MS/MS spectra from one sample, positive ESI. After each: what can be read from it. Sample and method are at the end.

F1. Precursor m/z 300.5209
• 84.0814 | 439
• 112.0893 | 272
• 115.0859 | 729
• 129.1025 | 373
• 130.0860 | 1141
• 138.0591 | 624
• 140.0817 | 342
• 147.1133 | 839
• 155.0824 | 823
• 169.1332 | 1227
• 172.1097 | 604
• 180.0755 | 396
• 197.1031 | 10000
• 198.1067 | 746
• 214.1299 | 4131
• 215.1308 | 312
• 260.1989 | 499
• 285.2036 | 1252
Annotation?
Formula: undetermined. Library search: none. Retention 2.8 min.

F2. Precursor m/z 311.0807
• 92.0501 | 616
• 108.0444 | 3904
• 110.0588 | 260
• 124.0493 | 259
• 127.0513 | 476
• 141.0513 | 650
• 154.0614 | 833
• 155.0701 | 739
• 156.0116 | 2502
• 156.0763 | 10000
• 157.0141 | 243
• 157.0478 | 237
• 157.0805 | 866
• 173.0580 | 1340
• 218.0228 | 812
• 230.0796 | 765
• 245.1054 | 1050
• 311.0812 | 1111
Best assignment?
[M+H]+ of C12H14N4O4S, probably Sulfadimethoxine, COc1cc(NS(=O)(=O)c2ccc(N)cc2)nc(OC)n1. Likely class: Benzene and substituted derivatives. (p = 0.79). Retention 3.9 min.
Structure candidates for C12H14N4O4S [M+H]+, most likely first: Sulfadimethoxine, COc1cc(NS(=O)(=O)c2ccc(N)cc2)nc(OC)n1, p=79% | sulphamoprine, COc1cc(OC)nc(NS(=O)(=O)c2ccc(N)cc2)n1, p=9% | Sulfadoxine, COc1ncnc(NS(=O)(=O)c2ccc(N)cc2)c1OC, p=5% | none of these, p=7%
Fragment ions: 92.0501 = C6H6N+ (piece *c1ccc(N)cc1) | 108.0444 = C6H6NO+ | 127.0513 = C5H7N2O2+ | 154.0614 = C6H8N3O2+ (piece *Nc1cc(OC)nc(OC)n1) | 155.0701 = C8H11O3+ | 156.0116 = C6H6NO2S+ (piece *S(=O)(=O)c1ccc(N)cc1) | 156.0763 = C6H10N3O2+ (piece *Nc1cc(OC)nc(OC)n1) | 173.0580 = C9H7N3O+• | 218.0228 = C6H8N3O4S+ (piece *S(=O)(=O)Nc1cc(OC)nc(OC)n1) | 311.0812 = precursor

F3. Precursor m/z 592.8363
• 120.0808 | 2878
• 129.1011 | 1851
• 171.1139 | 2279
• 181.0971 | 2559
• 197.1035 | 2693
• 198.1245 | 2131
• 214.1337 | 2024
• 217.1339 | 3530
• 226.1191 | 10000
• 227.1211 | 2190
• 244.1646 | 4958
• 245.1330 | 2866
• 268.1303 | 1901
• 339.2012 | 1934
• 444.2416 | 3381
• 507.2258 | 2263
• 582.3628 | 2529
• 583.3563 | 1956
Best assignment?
Low-mass fragments fit 120.0808 C8H10N+. Possible markers: 120.0808 (phenylalanine immonium). Formula: undetermined. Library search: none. Retention 4.0 min.

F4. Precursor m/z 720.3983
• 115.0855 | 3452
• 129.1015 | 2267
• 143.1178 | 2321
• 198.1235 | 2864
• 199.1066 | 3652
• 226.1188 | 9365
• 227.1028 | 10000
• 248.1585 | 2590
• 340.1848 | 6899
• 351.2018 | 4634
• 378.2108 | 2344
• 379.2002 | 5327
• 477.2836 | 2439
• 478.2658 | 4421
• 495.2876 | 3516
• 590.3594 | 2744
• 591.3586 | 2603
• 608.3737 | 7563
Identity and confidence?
Neutral losses: C5H7NO3 to 591.3586. Formula: undetermined. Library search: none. Retention 3.7 min.

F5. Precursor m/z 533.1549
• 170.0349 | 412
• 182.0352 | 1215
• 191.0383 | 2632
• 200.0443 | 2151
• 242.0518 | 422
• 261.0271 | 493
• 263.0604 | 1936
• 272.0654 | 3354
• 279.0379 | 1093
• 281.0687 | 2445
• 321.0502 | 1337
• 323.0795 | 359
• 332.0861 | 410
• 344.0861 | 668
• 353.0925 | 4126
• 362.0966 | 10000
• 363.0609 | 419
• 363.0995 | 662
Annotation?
Neutral losses: C6H12O6 to 353.0925. Tentative formulas, best first: C20H29N4O11S+ (score 0.17, explains 100%). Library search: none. Retention 0.4 min.

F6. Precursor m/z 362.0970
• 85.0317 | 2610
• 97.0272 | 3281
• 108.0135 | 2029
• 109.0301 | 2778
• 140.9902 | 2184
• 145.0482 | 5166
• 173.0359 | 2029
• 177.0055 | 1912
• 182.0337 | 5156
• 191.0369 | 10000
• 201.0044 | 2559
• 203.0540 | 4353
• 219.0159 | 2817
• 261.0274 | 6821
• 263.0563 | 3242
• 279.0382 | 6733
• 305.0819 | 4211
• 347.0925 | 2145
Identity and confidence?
Neutral losses: C6H12O6 to 182.0337. Formula: undetermined. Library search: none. Retention 0.9 min.

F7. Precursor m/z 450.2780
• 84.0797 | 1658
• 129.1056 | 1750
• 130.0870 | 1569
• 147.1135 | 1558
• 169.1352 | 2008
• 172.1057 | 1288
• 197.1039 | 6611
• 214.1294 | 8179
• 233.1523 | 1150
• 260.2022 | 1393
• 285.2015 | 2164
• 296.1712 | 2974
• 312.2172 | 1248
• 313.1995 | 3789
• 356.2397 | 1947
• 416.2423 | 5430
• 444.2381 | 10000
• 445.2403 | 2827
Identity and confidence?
Low-mass fragments fit 147.1135 C6H15N2O2+, 130.0870 C6H12NO2+. Formula: undetermined. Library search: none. Retention 2.8 min.

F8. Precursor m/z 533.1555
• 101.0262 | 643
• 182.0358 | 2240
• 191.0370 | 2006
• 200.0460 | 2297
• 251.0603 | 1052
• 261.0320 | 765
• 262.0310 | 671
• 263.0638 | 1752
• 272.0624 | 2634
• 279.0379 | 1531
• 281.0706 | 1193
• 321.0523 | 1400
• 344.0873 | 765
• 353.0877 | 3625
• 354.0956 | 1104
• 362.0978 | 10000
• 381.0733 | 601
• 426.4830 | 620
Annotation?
Tentative formulas, best first: C20H29N4O11S+ (score 0.13, explains 94%). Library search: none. Retention 0.9 min.

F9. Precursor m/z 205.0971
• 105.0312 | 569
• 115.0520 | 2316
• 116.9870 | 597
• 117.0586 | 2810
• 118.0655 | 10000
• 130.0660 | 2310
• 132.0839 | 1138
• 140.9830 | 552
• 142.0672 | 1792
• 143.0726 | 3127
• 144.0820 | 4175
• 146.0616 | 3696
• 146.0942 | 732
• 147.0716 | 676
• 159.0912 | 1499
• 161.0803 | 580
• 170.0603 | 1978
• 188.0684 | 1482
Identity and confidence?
Ion C11H13N2O2+, likely [M+H]+ of C11H12N2O2; structure open. A better scan would help confirm this. (p = 0.92). Retention 0.9 min.
Structure candidates for C11H12N2O2 [M+H]+, most likely first: Tryptophan, NC(Cc1c[nH]c2ccccc12)C(=O)O, p=30% | none of these, p=70%
Fragment ions: 118.0655 = C8H8N+ loss of C3H5NO2 | 130.0660 = C9H8N+ loss of C2H5NO2 | 143.0726 = C10H9N+• | 144.0820 = C10H10N+ loss of CH3NO2 | 159.0912 = C10H11N2+ loss of CH2O2 | 170.0603 = C11H8NO+ loss of H2O + NH3

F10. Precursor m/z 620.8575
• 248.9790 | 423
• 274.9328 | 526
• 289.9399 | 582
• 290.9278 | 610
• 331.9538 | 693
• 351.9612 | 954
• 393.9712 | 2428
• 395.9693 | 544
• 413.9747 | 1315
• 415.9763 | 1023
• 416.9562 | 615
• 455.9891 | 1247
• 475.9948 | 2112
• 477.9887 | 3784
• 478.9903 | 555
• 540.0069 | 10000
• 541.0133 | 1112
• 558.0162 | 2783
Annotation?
Likely inorganic or metal-containing ion. (p = 0.80). Retention 4.3 min.

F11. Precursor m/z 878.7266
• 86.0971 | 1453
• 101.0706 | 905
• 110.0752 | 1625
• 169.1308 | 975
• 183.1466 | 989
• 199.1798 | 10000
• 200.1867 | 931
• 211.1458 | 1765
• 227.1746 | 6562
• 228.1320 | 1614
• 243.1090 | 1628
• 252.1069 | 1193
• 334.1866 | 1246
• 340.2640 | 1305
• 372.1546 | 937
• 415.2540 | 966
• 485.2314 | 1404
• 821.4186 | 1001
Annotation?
Ion formula probably C56H96NO6+. A better scan would help confirm this. Much of the strong signal is not assigned to this ion. Retention 4.3 min.

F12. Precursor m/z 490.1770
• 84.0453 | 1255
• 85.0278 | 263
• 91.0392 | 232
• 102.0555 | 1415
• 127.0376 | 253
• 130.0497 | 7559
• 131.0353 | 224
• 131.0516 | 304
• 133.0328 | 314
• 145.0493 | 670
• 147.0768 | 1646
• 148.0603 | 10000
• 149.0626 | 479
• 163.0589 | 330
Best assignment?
Reads as magnesium adduct ion (MgC17H30N4O11+). (p = 0.56). Retention 0.4 min.

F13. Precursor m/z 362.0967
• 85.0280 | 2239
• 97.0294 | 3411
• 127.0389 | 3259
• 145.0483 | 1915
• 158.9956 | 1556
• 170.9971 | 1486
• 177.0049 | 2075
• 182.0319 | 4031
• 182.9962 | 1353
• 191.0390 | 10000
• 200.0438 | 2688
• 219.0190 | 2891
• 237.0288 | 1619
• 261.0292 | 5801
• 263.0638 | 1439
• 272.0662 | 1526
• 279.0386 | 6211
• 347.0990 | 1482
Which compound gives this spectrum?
Neutral losses: C6H10O5 to 200.0438. Low-mass fragments fit 97.0294 C5H5O2+, 85.0280 C4H5O2+. Formula: undetermined. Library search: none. Retention 0.4 min.

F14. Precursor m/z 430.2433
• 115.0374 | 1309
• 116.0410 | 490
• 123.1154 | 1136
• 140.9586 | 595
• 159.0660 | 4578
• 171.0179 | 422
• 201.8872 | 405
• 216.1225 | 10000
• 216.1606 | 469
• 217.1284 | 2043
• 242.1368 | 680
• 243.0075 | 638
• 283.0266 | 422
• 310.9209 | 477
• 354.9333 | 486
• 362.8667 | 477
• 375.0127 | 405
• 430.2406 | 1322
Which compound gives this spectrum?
Ion formula probably C21H36NO8+. A better scan would help confirm this. Retention 3.4 min.

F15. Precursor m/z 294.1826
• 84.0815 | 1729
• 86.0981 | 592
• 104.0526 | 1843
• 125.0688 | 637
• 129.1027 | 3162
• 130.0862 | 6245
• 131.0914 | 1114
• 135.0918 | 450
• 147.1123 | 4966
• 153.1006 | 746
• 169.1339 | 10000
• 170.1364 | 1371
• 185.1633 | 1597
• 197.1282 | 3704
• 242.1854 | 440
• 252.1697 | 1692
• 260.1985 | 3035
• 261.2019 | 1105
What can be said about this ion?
Low-mass fragments fit 169.1339 C9H17N2O+, 129.1027 C6H13N2O+, 84.0815 C5H10N+. Possible markers: 84.0815 (lysine or pipecolate immonium). Formula: undetermined. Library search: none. Retention 2.8 min.

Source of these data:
Sample origin: Homo sapiens
Acquired on: maXis
This injection: method: positive ESI, C18 RP-UPLC, maXis Impact, 5 uL injection; clinical group: healthy; material: breast milk; extract: methanol-water (4:1)
